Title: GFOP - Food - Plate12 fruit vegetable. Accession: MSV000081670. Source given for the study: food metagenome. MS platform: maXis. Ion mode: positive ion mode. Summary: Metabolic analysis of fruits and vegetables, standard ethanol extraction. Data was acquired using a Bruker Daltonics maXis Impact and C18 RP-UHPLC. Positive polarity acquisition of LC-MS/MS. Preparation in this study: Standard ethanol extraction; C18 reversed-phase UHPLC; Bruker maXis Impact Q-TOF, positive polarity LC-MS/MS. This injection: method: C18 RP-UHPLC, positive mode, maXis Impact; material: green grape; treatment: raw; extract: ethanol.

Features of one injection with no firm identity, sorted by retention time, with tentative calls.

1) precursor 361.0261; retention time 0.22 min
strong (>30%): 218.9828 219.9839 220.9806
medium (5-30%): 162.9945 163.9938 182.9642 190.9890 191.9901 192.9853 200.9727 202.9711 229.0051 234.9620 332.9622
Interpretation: Reads as inorganic or metal-containing ion. Estimated probability 0.80.

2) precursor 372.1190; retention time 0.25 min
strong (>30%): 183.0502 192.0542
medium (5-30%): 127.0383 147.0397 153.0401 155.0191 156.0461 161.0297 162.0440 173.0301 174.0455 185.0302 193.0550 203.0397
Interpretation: Precursor loses C6H12O6 to 192.0542.

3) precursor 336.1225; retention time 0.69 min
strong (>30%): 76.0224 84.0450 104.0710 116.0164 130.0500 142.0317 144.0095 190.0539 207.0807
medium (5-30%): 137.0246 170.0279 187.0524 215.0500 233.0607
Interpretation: [M+H]+ of C12H21N3O6S; probably Glutathione ethyl ester, CCOC(=O)CNC(=O)C(CS)NC(=O)CCC(N)C(=O)O or a near isomer. Class: Carboxylic acids and derivatives. Estimated probability 0.78.
Candidates for C12H21N3O6S [M+H]+, with the chance of each: 0.78 Glutathione ethyl ester, CCOC(=O)CNC(=O)C(CS)NC(=O)CCC(N)C(=O)O | 0.22 other
Annotated peaks: 233.0607 = C11H11N3OS+• | 215.0500 = C11H9N3S+• | 190.0539 = C7H12NO3S+ | 187.0524 = C7H11N2O2S+ | 142.0317 = C6H8NOS+ | 130.0500 = C5H8NO3+ | 116.0164 = C4H6NOS+ | 104.0710 = C4H10NO2+ | 84.0450 = C4H6NO+ | 76.0224 = C2H6NS+

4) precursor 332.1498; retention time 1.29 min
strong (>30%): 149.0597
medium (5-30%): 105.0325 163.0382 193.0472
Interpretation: Ion formula probably C18H22NO5+. Estimated probability 0.90.
Annotated peaks: 163.0382 = C9H7O3+ | 149.0597 = C9H9O2+ | 105.0325 = C7H5O+

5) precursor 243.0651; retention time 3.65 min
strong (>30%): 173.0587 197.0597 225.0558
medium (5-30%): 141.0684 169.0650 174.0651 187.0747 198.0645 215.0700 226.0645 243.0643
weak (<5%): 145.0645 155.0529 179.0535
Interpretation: C14H11O4+; most likely C14H10O4 as [M+H]+. No structure assigned. Estimated probability 0.88.
Candidates for C14H10O4 [M+H]+, with the chance of each: 0.13 piceatannolquinone, O=C1C=CC(C=Cc2cc(O)cc(O)c2)=CC1=O | 0.05 Moracin M, Oc1cc(O)cc(-c2cc3ccc(O)cc3o2)c1 | 0.03 4,5-dihydroxy-1,2-dihydroanthracene-9,10-dione, O=C1C2=C(C(=O)c3c(O)cccc31)C(O)=CCC2 | 0.79 other
Annotated peaks: 243.0643 = precursor | 215.0700 = C13H11O3+ loss of CO | 197.0597 = C13H9O2+ loss of CH2O2 | 187.0747 = C12H11O2+ loss of C2O2 | 173.0587 = C11H9O2+ loss of C3H2O2 | 169.0650 = C12H9O+ loss of C2H2O3 | 145.0645 = C10H9O+ loss of C4H2O3

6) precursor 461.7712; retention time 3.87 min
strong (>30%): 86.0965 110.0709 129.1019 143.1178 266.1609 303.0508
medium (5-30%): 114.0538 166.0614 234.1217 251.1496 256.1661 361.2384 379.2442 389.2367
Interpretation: Low-mass fragments fit 143.1178 C7H15N2O+, 129.1019 C6H13N2O+, 110.0709 C5H8N3+, 86.0965 C5H12N+.

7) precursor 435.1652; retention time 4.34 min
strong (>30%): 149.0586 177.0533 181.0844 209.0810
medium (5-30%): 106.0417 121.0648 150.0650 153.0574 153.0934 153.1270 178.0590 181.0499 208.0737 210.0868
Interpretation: Low-mass fragments fit 153.1270 C10H17O+, 121.0648 C8H9O+.

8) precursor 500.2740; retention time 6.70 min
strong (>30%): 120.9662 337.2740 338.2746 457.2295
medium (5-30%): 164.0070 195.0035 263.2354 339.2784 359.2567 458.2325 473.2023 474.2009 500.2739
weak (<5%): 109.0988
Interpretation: Ion formula probably C23H44NNaO7P+. A better scan would help confirm this.

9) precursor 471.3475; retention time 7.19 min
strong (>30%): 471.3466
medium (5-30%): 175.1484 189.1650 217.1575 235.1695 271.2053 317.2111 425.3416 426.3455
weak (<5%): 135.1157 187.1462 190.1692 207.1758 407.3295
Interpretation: Ion formula probably C30H47O4+. The call may need more than this one scan. Estimated probability 0.68.
Annotated peaks: 471.3466 = precursor | 425.3416 = C29H45O2+ loss of CH2O2 | 407.3295 = C29H43O+ loss of CH2O2 + H2O | 317.2111 = C20H29O3+ | 271.2053 = C19H27O+ | 235.1695 = C15H23O2+ | 217.1575 = C15H21O+ | 175.1484 = C13H19+ | 135.1157 = C10H15+

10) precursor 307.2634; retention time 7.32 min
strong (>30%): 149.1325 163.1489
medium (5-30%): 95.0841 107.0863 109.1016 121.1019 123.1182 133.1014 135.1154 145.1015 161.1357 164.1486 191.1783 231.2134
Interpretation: Ion formula probably C20H35O2+. This ion alone may not settle the call.

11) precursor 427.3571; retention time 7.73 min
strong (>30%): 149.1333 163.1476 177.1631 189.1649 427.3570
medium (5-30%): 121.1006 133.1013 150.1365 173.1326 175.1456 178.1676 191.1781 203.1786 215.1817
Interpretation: Composition C29H47O2+; not identified further. Estimated probability 1.00.
Annotated peaks: 427.3570 = precursor | 203.1786 = C15H23+ | 177.1631 = C13H21+ | 173.1326 = C13H17+ | 163.1476 = C12H19+ | 133.1013 = C10H13+ | 121.1006 = C9H13+

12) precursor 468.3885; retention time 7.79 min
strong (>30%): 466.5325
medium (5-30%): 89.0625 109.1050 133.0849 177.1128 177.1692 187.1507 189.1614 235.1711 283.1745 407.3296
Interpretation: Ion formula probably C24H54NO7+.

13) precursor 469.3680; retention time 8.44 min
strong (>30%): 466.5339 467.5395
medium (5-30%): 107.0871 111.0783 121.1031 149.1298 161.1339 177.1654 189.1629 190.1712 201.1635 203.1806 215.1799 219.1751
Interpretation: Ion formula probably C31H49O3+. Much of the strong signal is not assigned to this ion.

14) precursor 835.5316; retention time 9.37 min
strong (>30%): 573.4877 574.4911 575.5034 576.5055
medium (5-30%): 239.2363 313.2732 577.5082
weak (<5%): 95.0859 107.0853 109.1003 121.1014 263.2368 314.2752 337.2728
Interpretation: A weak lead: PI 34:2, C43H79O13P, [M+H]+. Estimated probability 0.60.
Annotated peaks: 575.5034 = C37H67O4+ | 573.4877 = C37H65O4+ | 313.2732 = C19H37O3+ | 263.2368 = C18H31O+ | 239.2363 = C16H31O+

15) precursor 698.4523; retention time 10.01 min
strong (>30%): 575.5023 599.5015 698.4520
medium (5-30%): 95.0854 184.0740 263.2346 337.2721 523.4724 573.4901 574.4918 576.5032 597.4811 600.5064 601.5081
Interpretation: Low-mass fragments fit 95.0854 C7H11+.

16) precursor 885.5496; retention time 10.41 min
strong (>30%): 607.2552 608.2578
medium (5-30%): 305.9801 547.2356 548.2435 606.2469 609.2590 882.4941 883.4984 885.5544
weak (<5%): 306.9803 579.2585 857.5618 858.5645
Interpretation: C55H73N4O6+; most likely C55H72N4O6 as [M+H]+. No structure assigned. Estimated probability 0.87.
Candidates for C55H72N4O6 [M+H]+, with the chance of each: 0.30 C=CC1=C(C)C2=NC1=CC1=NC(=C(CC)C1=CO)C=c1[nH]c3c(c1C)C(=O)C(C(=O)OC)C=3C1=NC(=C2)C(C)C1CCC(=O)OCC=C(C)CCCC(C)CCCC(C)CCCC(C)C | 0.07 C=CC1=C(C)C2=NC1=CC1=NC(=CC3=NC4=C(C5=NC(=C2)C(C)C5CCC(=O)OCC=C(C)CCCC(C)CCCC(C)CCCC(C)C)C(O)(C(=O)OC)C(=O)C4=C3C)C(CC)=C1C | 0.04 C=CC1=C2C=C3N=C(C=c4[nH]c5c(c4C)C(=O)C(C(=O)OC)C=5C4=NC(=CC(=N2)C1=CO)C(C)C4CCC(=O)OCC=C(C)CCCC(C)CCCC(C)CCCC(C)C)C(CC)=C3C | 0.59 other
Annotated peaks: 885.5544 = precursor | 607.2552 = C35H35N4O6+ | 606.2469 = C35H34N4O6+• | 548.2435 = C35H34NO5+ | 547.2356 = C35H33NO5+•

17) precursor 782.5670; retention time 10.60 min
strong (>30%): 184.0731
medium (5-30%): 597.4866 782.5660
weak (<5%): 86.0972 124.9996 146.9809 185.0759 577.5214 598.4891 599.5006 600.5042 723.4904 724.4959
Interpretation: Ion formula probably C44H81NO8P+. Estimated probability 0.70.
Annotated peaks: 782.5660 = precursor | 599.5006 = C39H67O4+ | 184.0731 = C5H15NO4P+

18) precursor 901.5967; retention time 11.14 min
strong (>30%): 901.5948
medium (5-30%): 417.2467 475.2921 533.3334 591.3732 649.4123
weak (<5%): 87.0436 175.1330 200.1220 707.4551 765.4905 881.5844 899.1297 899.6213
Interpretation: Low-mass fragments fit 87.0436 C4H7O2+.

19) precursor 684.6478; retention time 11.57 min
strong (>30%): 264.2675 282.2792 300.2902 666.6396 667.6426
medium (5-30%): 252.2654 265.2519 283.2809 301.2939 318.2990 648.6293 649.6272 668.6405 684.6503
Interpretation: A weak lead: Cer 42:0;O4, C42H85NO5, [M+H]+. Estimated probability 0.53.
Annotated peaks: 684.6503 = precursor | 666.6396 = C42H84NO4+ loss of H2O | 648.6293 = C42H82NO3+ loss of 2 H2O | 318.2990 = C18H40NO3+ | 300.2902 = C18H38NO2+ | 282.2792 = C18H36NO+ | 265.2519 = C18H33O+ | 264.2675 = C18H34N+
